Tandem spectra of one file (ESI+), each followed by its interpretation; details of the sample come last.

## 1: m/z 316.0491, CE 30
strong (>30%): 219.0656 [C12H11O4+ (loss of H3NO3S)]
medium (5-30%): 177.0549 [C10H9O3+] 299.0233 [C12H11O7S+ (loss of NH3)] 173.0607 [C11H9O2+]
weak (<5%): 212.9575 56.0350
ID: Ion formula probably C12H14NO7S+. Another ion of the same compound would help confirm this. tR 54 s.

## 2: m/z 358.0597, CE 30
strong (>30%): 341.0331 [C14H13O8S+ (loss of NH3)] 295.0276 [C13H11O6S+ (loss of CH5NO2)] 215.0707 [C13H11O3+] 243.0658
medium (5-30%): 197.0595 [C13H9O2+] 261.0760 [C14H13O5+ (loss of H3NO3S)] 323.0211 187.0759 [C12H11O2+] 201.0550 [C12H9O3+] 291.7970 221.7709 315.0704
ID: Ion formula probably C14H16NO8S+. tR 57 s.

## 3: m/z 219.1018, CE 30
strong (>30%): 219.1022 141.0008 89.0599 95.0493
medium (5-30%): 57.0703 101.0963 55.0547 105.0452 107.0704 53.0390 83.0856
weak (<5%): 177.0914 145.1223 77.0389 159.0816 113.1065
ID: Fragments with one fitting formula: 145.1223 C8H17O2+, 95.0493 C6H7O+, 83.0856 C6H11+, 57.0703 C4H9+, 55.0547 C4H7+, 53.0390 C4H5+. The spectrum may be mixed. tR 59 s.

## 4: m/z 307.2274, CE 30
strong (>30%): 289.2157 271.2066 [C19H27O+ (loss of 2 H2O)] 85.0649 [C5H9O+] 227.0686 109.1013 [C8H13+] 307.2278 [C19H31O3+ (precursor)] 229.1959 [C17H25+ (loss of C2H6O3)] 177.1641 [C13H21+]
medium (5-30%): 243.2106 [C18H27+ (loss of CH2O2 + H2O)] 145.1011 [C11H13+] 121.1011 [C9H13+] 135.1169 [C10H15+] 95.0854 [C7H11+] 107.0856 [C8H11+] 59.0494 [C3H7O+] 231.1752 [C16H23O+ (loss of C3H8O2)] 253.1957 [C19H25+ (loss of 3 H2O)] 107.0704 [C4H11O3+] 159.1167 [C12H15+] 113.0599 [C6H9O2+] 147.1170 [C11H15+] 173.1323 [C13H17+] 133.1014 [C10H13+] 93.0700 [C7H9+] 247.2054 [C17H27O+ (loss of C2H4O2)] 199.0349 149.1329 [C11H17+] 261.2209
ID: Ion C19H31O3+, likely [M+H]+ of C19H30O3; structure open. tR 61 s.
Possible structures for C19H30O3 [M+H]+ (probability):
- Oxandrolone, CC12COC(=O)CC1CCC1C2CCC2(C)C1CCC2(C)O (14%)
- CC12CCC(=O)OC1CCC1C2CCC2(C)C1CCC2(C)O (10%)
- dihydromonacolin L, CC1CCC2C(C=CC(C)C2CCC2CC(O)CC(=O)O2)C1 (5%)
- CC1CC2OC(=O)CCC2C2CCC3(C)C(CCC3(C)O)C12 (5%)
- not listed (66%)

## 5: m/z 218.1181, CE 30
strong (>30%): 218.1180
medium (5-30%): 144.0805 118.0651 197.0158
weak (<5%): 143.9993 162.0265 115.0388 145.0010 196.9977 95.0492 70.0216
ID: Fragments with one fitting formula: 118.0651 C8H8N+, 95.0492 C6H7O+. tR 78 s.

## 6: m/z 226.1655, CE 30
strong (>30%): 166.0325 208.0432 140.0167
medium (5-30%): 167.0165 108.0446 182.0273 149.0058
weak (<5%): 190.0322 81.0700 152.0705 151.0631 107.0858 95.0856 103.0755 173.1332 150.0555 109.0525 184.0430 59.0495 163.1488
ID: Composition C9H24NO5+; not identified further. Another ion of the same compound would help confirm this. Some main peaks are unassigned, so the spectrum may be mixed. The spectrum may be mixed. tR 80 s.

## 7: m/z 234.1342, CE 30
strong (>30%): 104.0708 [C4H10NO2+]
medium (5-30%): 234.1339 [C10H20NO5+ (precursor)] 202.1082 [C9H16NO4+ (loss of CH4O)] 216.1232 [C10H18NO4+ (loss of H2O)] 184.0973 [C9H14NO3+ (loss of CH6O2)] 72.0447 [C3H6NO+] 198.1132 [C10H16NO3+ (loss of 2 H2O)] 88.0395 [C3H6NO2+] 130.0502 [C5H8NO3+]
weak (<5%): 85.0650 [C5H9O+] 116.0348 124.0760 103.0757 90.0554 98.0237 201.0582 87.0445 216.1039 174.1136 95.0494 59.0497 149.0202
ID: Tentatively Methyl pantothenate, COC(=O)CCNC(=O)C(O)C(C)(C)CO (C10H19NO5, [M+H]+). tR 83 s.
Possible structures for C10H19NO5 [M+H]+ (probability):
- Methyl pantothenate, COC(=O)CCNC(=O)C(O)C(C)(C)CO (64%)
- not listed (36%)

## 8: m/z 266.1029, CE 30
strong (>30%): 266.1037 [C13H16NO5+ (precursor)] 222.1127 [C12H16NO3+ (loss of CO2)]
medium (5-30%): 248.0934 220.0972 [C12H14NO3+ (loss of CH2O2)] 178.0868 [C10H12NO2+ (loss of C3H4O3)] 232.0287 248.1295
weak (<5%): 206.0826 [C11H12NO3+ (loss of C2H4O2)] 202.0870 [C12H12NO2+ (loss of CH2O2 + H2O)] 152.0705 [C8H10NO2+] 146.0600 [C9H8NO+] 234.0776 [C12H12NO4+ (loss of CH4O)] 220.1328 141.8866
ID: Ion C13H16NO5+, likely [M+H]+ of C13H15NO5; structure open. tR 89 s.

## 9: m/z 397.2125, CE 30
strong (>30%): 272.1288 [C16H18NO3+]
medium (5-30%): 154.1231 [C9H16NO+] 171.1492 [C9H19N2O+] 210.1859 [C13H24NO+]
weak (<5%): 379.2971 199.9156 227.2115 361.2877 109.1015 226.1818
ID: Ion formula probably C23H29N2O4+. This scan alone may not settle the call. tR 94 s.

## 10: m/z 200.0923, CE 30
strong (>30%): 154.0866 [C8H12NO2+ (loss of CH2O2)] 182.0816 [C9H12NO3+ (loss of H2O)]
medium (5-30%): 116.0709 [C5H10NO2+ (loss of C4H4O2)] 141.0010 70.0655 [C4H8N+] 158.0273
weak (<5%): 200.0921 [C9H14NO4+ (precursor)] 85.0648 [C5H9O+] 95.0492 57.0702 81.0699 154.1228 95.0856 67.0542 84.0447 74.0967 126.0915
ID: Composition C9H14NO4+; not identified further. This scan alone may not settle the call. tR 124 s.

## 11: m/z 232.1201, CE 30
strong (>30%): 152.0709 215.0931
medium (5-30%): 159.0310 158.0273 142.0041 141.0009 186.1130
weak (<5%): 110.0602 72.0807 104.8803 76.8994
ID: Mass differences fit NH3 to 215.0931. tR 128 s.

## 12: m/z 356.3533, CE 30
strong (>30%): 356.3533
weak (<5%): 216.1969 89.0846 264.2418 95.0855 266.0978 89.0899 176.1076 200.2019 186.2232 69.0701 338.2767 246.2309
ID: Composition C22H46NO2+; not identified further. tR 130 s.

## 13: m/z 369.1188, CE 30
strong (>30%): 163.0393 [C9H7O3+]
weak (<5%): 197.2395 197.2198 145.0286 89.0600 304.1708 226.1452 116.0705 135.0439
ID: Ion C17H21O9+, likely [M+H]+ of C17H20O9; structure open. tR 133 s.
Possible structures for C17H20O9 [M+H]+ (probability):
- Methyl chlorogenate, COC(=O)C1(O)CC(O)C(O)C(OC(=O)C=Cc2ccc(O)c(O)c2)C1 (30%)
- Methyl-4-O-caffeoylquinate, COC(=O)C1(O)CC(O)C(OC(=O)C=Cc2ccc(O)c(O)c2)C(O)C1 (11%)
- 3-O-caffeoyl-1-methylquinic acid, COC1(C(=O)O)CC(O)C(O)C(OC(=O)C=Cc2ccc(O)c(O)c2)C1 (7%)
- COC1(C(=O)O)CC(O)C(OC(=O)C=Cc2ccc(O)c(O)c2)C(O)C1 (3%)
- COC1(C(=O)O)CCC(OC(=O)C=Cc2ccc(O)c(O)c2)C(O)C1O (3%)
- not listed (46%)

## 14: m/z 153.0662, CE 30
strong (>30%): 153.0662 [C7H9N2O2+ (precursor)]
weak (<5%): 126.0549 [C6H8NO2+ (loss of HCN)] 110.0597 [C6H8NO+ (loss of HNCO)]
ID: Ion C7H9N2O2+, likely [M+H]+ of C7H8N2O2; structure open. tR 134 s.

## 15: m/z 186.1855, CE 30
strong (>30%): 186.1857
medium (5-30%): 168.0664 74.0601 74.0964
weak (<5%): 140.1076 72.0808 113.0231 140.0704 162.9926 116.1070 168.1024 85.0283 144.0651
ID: Fragments with one fitting formula: 116.1070 C6H14NO+, 74.0964 C4H12N+, 74.0601 C3H8NO+, 72.0808 C4H10N+. tR 137 s.

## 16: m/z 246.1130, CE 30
strong (>30%): 246.1122 [C14H16NO3+ (precursor)]
medium (5-30%): 84.0808 [C5H10N+]
weak (<5%): 156.1019 207.9733 228.1249 202.0860 [C12H12NO2+ (loss of C2H4O)] 73.0326
ID: Ion formula probably C14H16NO3+. tR 139 s.

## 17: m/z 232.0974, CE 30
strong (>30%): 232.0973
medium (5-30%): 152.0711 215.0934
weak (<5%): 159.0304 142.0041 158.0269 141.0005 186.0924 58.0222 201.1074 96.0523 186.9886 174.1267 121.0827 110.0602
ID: Fragments with one fitting formula: 152.0711 C8H10NO2+, 110.0602 C6H8NO+. The spectrum may be mixed. tR 148 s.

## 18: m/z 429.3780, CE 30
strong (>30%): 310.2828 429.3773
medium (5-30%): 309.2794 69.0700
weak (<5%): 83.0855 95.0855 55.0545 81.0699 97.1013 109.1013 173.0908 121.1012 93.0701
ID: Composition C25H50NO4+; not identified further. The selected precursor is its M+1 isotope peak. tR 152 s.

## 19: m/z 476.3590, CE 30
strong (>30%): 88.0760 [C4H10NO+] 215.1281 [C11H19O4+] 218.1392 [C10H20NO4+] 199.1333 [C11H19O3+] 205.1315
medium (5-30%): 213.1490 [C12H21O3+] 229.1444 [C12H21O4+] 130.0867 [C6H12NO2+] 201.1127 [C10H17O4+] 101.0837 99.0442 [C5H7O2+] 237.1212 260.1870 [C13H26NO4+] 227.1644 [C13H23O3+] 214.1808 [C12H24NO2+] 232.1544 [C11H22NO4+] 67.0546 [C5H7+] 161.0995 55.0545 [C4H7+] 318.2293 86.9160 243.1608 94.1198
weak (<5%): 66.9815
ID: Ion formula probably C25H50NO7+. tR 156 s.

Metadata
Organism: Homo sapiens
MS platform: Thermo Q Exactive Plus Orbitrap
Sample: material: jejunum lumen supernatant; time: time point 13; method: HILIC, positive mode; factor: Time point 13
Title: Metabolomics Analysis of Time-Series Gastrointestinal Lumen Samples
